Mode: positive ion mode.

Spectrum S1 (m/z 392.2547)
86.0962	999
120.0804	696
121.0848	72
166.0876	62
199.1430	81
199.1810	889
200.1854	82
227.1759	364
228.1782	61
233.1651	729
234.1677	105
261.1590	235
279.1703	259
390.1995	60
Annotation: Tentatively Leu-Ile-Phe, CCC(C)C(NC(=O)C(N)CC(C)C)C(=O)NC(Cc1ccccc1)C(=O)O or a related isomer (C21H33N3O4, [M+H]+). Retention 168 s.
Fragment ions: 279.1703 C15H23N2O3+ | 261.1590 C15H21N2O2+ | 233.1651 C14H21N2O+ | 227.1759 C12H23N2O2+ | 199.1810 C11H23N2O+ | 166.0876 C9H12NO2+ | 120.0804 C8H10N+ | 86.0962 C5H12N+
Ranked candidates for C21H33N3O4 [M+H]+: Leu-Leu-Phe, CC(C)CC(N)C(=O)NC(CC(C)C)C(=O)NC(Cc1ccccc1)C(=O)O, p=0.14 | Ile-Leu-Phe, CCC(C)C(N)C(=O)NC(CC(C)C)C(=O)NC(Cc1ccccc1)C(=O)O, p=0.05 | Ile-Ile-Phe, CCC(C)C(N)C(=O)NC(C(=O)NC(Cc1ccccc1)C(=O)O)C(C)CC, p=0.04 | Leu-Ile-Phe, CCC(C)C(NC(=O)C(N)CC(C)C)C(=O)NC(Cc1ccccc1)C(=O)O, p=0.03 | not listed, p=0.74

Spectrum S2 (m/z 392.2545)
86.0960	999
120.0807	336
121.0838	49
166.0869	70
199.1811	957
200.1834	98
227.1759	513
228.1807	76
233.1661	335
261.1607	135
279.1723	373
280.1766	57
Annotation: Tentatively Leu-Ile-Phe, CCC(C)C(NC(=O)C(N)CC(C)C)C(=O)NC(Cc1ccccc1)C(=O)O or a related isomer (C21H33N3O4, [M+H]+). Class: Polypeptides. Retention 167 s.
Fragment ions: 279.1723 C15H23N2O3+ | 261.1607 C15H21N2O2+ | 233.1661 C14H21N2O+ | 227.1759 C12H23N2O2+ | 199.1811 C11H23N2O+ | 166.0869 C9H12NO2+ | 120.0807 C8H10N+ | 86.0960 C5H12N+
Ranked candidates for C21H33N3O4 [M+H]+: Leu-Leu-Phe, CC(C)CC(N)C(=O)NC(CC(C)C)C(=O)NC(Cc1ccccc1)C(=O)O, p=0.14 | Ile-Leu-Phe, CCC(C)C(N)C(=O)NC(CC(C)C)C(=O)NC(Cc1ccccc1)C(=O)O, p=0.05 | Ile-Ile-Phe, CCC(C)C(N)C(=O)NC(C(=O)NC(Cc1ccccc1)C(=O)O)C(C)CC, p=0.04 | Leu-Ile-Phe, CCC(C)C(NC(=O)C(N)CC(C)C)C(=O)NC(Cc1ccccc1)C(=O)O, p=0.03 | not listed, p=0.74

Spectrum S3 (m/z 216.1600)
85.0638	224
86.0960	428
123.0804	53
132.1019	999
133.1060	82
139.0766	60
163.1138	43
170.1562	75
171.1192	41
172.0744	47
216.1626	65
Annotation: C11H22NO3+; most likely C11H21NO3 as [M+H]+. No structure assigned. This scan alone may not settle the call. Retention 184 s.
Fragment ions: 139.0766 C8H11O2+ | 132.1019 C6H14NO2+ | 123.0804 C8H11O+ | 86.0960 C5H12N+

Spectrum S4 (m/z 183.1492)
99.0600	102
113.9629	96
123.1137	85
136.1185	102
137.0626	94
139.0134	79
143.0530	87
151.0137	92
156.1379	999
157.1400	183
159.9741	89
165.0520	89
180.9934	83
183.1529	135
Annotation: Tentative composition C10H19N2O+. Retention 201 s.
Fragment ions: 156.1379 C9H18NO+

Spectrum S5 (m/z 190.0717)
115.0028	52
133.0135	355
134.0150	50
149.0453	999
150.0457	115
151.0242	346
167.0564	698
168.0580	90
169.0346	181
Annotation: Reads as siloxane background ion. Retention 166 s.

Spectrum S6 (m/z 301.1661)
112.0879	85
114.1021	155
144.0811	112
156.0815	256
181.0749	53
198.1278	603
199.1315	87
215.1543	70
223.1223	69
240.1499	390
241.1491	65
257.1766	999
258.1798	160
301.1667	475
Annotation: Tentative composition C16H21N4O2+. Retention 169 s.
Fragment ions: 301.1667 C16H21N4O2+ precursor | 257.1766 C15H21N4+ | 240.1499 C15H18N3+ | 223.1223 C15H15N2+ | 215.1543 C14H19N2+ | 198.1278 C14H16N+ | 156.0815 C11H10N+ | 144.0811 C10H10N+ | 114.1021 C5H12N3+ | 112.0879 C5H10N3+

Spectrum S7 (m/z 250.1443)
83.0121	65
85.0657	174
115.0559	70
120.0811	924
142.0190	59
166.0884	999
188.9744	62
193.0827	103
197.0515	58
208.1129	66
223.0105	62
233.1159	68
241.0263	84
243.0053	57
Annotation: The ion is C14H20NO3+. Retention 188 s.

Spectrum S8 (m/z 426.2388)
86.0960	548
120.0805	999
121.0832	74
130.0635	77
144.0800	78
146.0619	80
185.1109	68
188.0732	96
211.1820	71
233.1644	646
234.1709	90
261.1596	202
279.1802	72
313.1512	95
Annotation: Tentatively Phe-Leu-Phe, CC(C)CC(NC(=O)C(N)Cc1ccccc1)C(=O)NC(Cc1ccccc1)C(=O)O or a related isomer (C24H31N3O4, [M+H]+). Class: Polypeptides. Retention 171 s.
Fragment ions: 261.1596 C15H21N2O2+ | 234.1709 C11H24NO4+ | 233.1644 C14H21N2O+ | 211.1820 C12H23N2O+ | 144.0800 C10H10N+ | 120.0805 C8H10N+ | 86.0960 C5H12N+

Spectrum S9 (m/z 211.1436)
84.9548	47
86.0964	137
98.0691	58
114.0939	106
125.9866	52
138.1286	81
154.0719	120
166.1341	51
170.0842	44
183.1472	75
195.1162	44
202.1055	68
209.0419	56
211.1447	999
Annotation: The ion is C11H19N2O2+. This scan alone may not settle the call. Retention 200 s.

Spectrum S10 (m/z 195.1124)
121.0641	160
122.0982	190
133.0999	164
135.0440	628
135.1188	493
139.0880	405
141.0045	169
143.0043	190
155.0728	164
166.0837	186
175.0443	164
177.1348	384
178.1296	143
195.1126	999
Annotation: Tentative composition C10H15N2O2+. This scan alone may not settle the call. Retention 183 s.

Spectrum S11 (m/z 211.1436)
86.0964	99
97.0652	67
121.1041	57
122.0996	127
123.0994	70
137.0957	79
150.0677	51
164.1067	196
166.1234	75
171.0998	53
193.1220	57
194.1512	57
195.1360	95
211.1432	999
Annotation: Tentative composition C11H19N2O2+. This scan alone may not settle the call. Retention 188 s.

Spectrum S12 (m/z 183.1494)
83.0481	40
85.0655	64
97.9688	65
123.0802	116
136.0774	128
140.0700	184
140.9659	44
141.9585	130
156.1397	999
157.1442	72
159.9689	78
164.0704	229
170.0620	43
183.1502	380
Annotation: Tentative composition C10H19N2O+. This scan alone may not settle the call. Retention 189 s.

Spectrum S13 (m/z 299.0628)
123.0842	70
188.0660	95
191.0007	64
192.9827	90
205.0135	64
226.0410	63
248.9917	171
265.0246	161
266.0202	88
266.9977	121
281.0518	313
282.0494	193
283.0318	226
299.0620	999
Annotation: Losses from the precursor: H2O to 281.0518. Retention 201 s.

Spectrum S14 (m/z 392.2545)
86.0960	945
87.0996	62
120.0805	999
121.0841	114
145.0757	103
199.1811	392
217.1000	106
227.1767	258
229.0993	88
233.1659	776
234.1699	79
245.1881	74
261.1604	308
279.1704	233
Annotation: Tentatively Leu-Ile-Phe, CCC(C)C(NC(=O)C(N)CC(C)C)C(=O)NC(Cc1ccccc1)C(=O)O or a related isomer (C21H33N3O4, [M+H]+). Retention 169 s.
Fragment ions: 279.1704 C15H23N2O3+ | 261.1604 C15H21N2O2+ | 233.1659 C14H21N2O+ | 227.1767 C12H23N2O2+ | 199.1811 C11H23N2O+ | 145.0757 C9H9N2+ | 120.0805 C8H10N+ | 86.0960 C5H12N+
Ranked candidates for C21H33N3O4 [M+H]+: Leu-Leu-Phe, CC(C)CC(N)C(=O)NC(CC(C)C)C(=O)NC(Cc1ccccc1)C(=O)O, p=0.14 | Ile-Leu-Phe, CCC(C)C(N)C(=O)NC(CC(C)C)C(=O)NC(Cc1ccccc1)C(=O)O, p=0.05 | Ile-Ile-Phe, CCC(C)C(N)C(=O)NC(C(=O)NC(Cc1ccccc1)C(=O)O)C(C)CC, p=0.04 | Leu-Ile-Phe, CCC(C)C(NC(=O)C(N)CC(C)C)C(=O)NC(Cc1ccccc1)C(=O)O, p=0.03 | not listed, p=0.74

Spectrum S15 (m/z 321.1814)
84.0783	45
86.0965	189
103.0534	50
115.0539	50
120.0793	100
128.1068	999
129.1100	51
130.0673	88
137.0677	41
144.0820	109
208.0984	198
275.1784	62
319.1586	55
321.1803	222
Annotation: C17H25N2O4+; most likely C17H24N2O4 as [M+H]+. No structure assigned. Class: Carboxylic acids and derivatives. Retention 166 s.
Fragment ions: 321.1803 C17H25N2O4+ precursor | 208.0984 C11H14NO3+ | 144.0820 C10H10N+ | 128.1068 C7H14NO+ | 115.0539 C9H7+ | 86.0965 C5H12N+
Ranked candidates for C17H24N2O4 [M+H]+: CC(=O)NC(CC(C)C)C(=O)NC(Cc1ccccc1)C(=O)O, p=0.14 | not listed, p=0.86

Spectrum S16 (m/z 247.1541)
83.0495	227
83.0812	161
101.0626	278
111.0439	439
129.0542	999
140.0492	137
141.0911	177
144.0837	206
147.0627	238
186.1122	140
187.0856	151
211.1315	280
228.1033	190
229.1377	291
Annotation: Tentative composition C12H23O5+. Much of the strong signal is not assigned to this ion. Retention 173 s.

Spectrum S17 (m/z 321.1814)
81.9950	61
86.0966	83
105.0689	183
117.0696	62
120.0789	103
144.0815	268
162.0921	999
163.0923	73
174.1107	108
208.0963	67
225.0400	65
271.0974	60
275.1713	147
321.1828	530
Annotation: C17H25N2O4+; most likely C17H24N2O4 as [M+H]+. No structure assigned. Retention 175 s.
Fragment ions: 321.1828 C17H25N2O4+ precursor | 208.0963 C11H14NO3+ | 162.0921 C10H12NO+ | 144.0815 C10H10N+ | 117.0696 C9H9+ | 86.0966 C5H12N+
Ranked candidates for C17H24N2O4 [M+H]+: CC(=O)c1cccc(CC(N)C(=O)NC(CC(C)C)C(=O)O)c1, p=0.10 | CC(=O)NC(Cc1ccccc1)C(=O)NC(CC(C)C)C(=O)O, p=0.05 | not listed, p=0.85

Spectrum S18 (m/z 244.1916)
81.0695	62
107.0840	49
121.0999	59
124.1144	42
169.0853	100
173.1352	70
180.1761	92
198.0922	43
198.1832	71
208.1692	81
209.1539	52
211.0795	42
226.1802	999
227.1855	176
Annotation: Tentatively N-Undecanoylglycine, CCCCCCCCCCC(=O)NCC(=O)O or a related isomer (C13H25NO3, [M+H]+). Retention 192 s.
Fragment ions: 226.1802 C13H24NO2+ | 209.1539 C13H21O2+ | 208.1692 C13H22NO+ | 180.1761 C12H22N+ | 81.0695 C6H9+
Ranked candidates for C13H25NO3 [M+H]+: N-Undecanoylglycine, CCCCCCCCCCC(=O)NCC(=O)O, p=0.43 | not listed, p=0.57

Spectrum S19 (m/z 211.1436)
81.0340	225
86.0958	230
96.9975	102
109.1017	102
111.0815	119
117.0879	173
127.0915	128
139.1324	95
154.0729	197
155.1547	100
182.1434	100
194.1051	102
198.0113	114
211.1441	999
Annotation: Tentative composition C11H19N2O2+. This scan alone may not settle the call. Retention 186 s.

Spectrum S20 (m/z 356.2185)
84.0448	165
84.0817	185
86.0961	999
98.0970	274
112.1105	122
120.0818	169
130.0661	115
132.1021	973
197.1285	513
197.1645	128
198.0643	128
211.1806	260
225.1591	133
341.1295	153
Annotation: C17H30N3O5+; most likely C17H29N3O5 as [M+H]+. No structure assigned. Retention 170 s.
Fragment ions: 225.1591 C12H21N2O2+ | 211.1806 C12H23N2O+ | 198.0643 C8H10N2O4+• | 197.1645 C11H21N2O+ | 197.1285 C10H17N2O2+ | 132.1021 C6H14NO2+ | 130.0661 C9H8N+ | 120.0818 C8H10N+ | 98.0970 C6H12N+ | 86.0961 C5H12N+ | 84.0817 C5H10N+ | 84.0448 C4H6NO+

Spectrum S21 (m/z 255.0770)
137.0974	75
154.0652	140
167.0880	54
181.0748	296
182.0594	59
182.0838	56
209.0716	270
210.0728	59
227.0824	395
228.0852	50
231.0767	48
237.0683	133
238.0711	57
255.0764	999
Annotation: C14H11N2O3+; most likely C14H10N2O3 as [M+H]+. No structure assigned. Retention 197 s.
Fragment ions: 255.0764 C14H11N2O3+ precursor | 227.0824 C13H11N2O2+ | 209.0716 C13H9N2O+ | 182.0838 C12H10N2+• | 182.0594 C12H8NO+ | 154.0652 C11H8N+

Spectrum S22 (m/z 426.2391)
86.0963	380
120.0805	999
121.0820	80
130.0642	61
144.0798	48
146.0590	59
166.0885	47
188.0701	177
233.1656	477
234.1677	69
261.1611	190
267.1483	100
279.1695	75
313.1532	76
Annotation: Tentatively Leu-Phe-Phe, CC(C)CC(N)C(=O)NC(Cc1ccccc1)C(=O)NC(Cc1ccccc1)C(=O)O or a related isomer (C24H31N3O4, [M+H]+). Retention 172 s.
Fragment ions: 279.1695 C15H23N2O3+ | 267.1483 C17H19N2O+ | 261.1611 C15H21N2O2+ | 233.1656 C14H21N2O+ | 188.0701 C11H10NO2+ | 120.0805 C8H10N+ | 86.0963 C5H12N+
Ranked candidates for C24H31N3O4 [M+H]+: Leu-Phe-Phe, CC(C)CC(N)C(=O)NC(Cc1ccccc1)C(=O)NC(Cc1ccccc1)C(=O)O, p=0.16 | Phe-Leu-Phe, CC(C)CC(NC(=O)C(N)Cc1ccccc1)C(=O)NC(Cc1ccccc1)C(=O)O, p=0.06 | Ile-Phe-Phe, CCC(C)C(N)C(=O)NC(Cc1ccccc1)C(=O)NC(Cc1ccccc1)C(=O)O, p=0.03 | not listed, p=0.75

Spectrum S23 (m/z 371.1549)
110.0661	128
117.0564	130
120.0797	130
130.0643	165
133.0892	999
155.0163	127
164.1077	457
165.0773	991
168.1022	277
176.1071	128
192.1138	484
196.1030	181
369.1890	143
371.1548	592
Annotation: By mass alone: 164.1077 C10H14NO+. Retention 188 s.

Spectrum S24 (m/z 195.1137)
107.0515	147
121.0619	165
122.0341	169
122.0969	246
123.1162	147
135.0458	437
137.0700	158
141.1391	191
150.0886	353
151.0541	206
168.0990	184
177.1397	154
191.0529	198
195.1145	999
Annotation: Tentative composition C10H15N2O2+. This scan alone may not settle the call. Much of the strong signal is not assigned to this ion. Retention 182 s.

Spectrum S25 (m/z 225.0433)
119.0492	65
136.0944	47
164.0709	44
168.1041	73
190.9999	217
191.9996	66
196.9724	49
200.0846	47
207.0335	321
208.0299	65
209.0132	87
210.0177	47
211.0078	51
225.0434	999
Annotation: Losses from the precursor: H2O to 207.0335. Retention 170 s.

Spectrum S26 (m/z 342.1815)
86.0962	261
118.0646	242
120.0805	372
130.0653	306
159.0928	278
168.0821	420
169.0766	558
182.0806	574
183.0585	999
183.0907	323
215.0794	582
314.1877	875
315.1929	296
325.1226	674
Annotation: C19H24N3O3+; most likely C19H23N3O3 as [M+H]+. No structure assigned. This scan alone may not settle the call. Retention 174 s.
Fragment ions: 314.1877 C18H24N3O2+ | 182.0806 C9H12NO3+ | 169.0766 C11H9N2+ | 168.0821 C12H10N+ | 159.0928 C10H11N2+ | 130.0653 C9H8N+ | 120.0805 C8H10N+ | 118.0646 C8H8N+ | 86.0962 C5H12N+

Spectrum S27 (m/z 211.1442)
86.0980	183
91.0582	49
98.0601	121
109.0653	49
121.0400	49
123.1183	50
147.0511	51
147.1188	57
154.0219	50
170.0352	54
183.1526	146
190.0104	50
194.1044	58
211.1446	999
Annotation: Tentative composition C11H19N2O2+. Retention 200 s.

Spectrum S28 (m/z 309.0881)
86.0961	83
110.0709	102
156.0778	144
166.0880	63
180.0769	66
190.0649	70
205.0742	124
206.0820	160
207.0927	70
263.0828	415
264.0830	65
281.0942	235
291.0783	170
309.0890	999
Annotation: C17H13N2O4+; most likely C17H12N2O4 as [M+H]+. No structure assigned. Retention 182 s.
Fragment ions: 309.0890 C17H13N2O4+ precursor | 291.0783 C17H11N2O3+ | 281.0942 C16H13N2O3+ | 263.0828 C16H11N2O2+ | 207.0927 C14H11N2+ | 190.0649 C14H8N+
Ranked candidates for C17H12N2O4 [M+H]+: Flazin, O=C(O)c1cc2c([nH]c3ccccc32)c(-c2ccc(CO)o2)n1, p=0.52 | O=C1c2ncccc2-c2[nH]c(=O)c3cc(CO)c(CO)cc3c21, p=0.03 | not listed, p=0.45

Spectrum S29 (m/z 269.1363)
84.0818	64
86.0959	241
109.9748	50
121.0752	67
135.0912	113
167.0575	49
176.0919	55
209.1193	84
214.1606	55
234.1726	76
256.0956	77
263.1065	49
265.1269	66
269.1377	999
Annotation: By mass alone: 135.0912 C8H11N2+, 86.0959 C5H12N+. Retention 173 s.

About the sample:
Organism or sample type: Eggerthella lenta
Mass spectrometer: maXis
Preparation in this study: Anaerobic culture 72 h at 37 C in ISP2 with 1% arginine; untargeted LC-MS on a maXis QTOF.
Sample metadata: setting: anaerobic, 37 C; method: maXis; medium: ISP2 with 1% arginine; time: 72 h; strain: W1BHI6
Data set: UCSF E lenta cultures of 30 isolates
Keywords: culture
